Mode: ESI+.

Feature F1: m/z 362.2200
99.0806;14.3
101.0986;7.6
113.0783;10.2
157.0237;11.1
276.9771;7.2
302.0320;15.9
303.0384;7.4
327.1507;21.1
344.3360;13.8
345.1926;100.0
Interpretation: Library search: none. Ranked ion formulas (unconfirmed): C17H32NO7+ (29% of fragment height). Neutral losses: NH3 to 345.1926. Retention time: 123 s.

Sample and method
Acquired on: LTQ Velos ETD
Method: LC-MS/MS lipidomics, positive mode
Run type: pooled QC
Study: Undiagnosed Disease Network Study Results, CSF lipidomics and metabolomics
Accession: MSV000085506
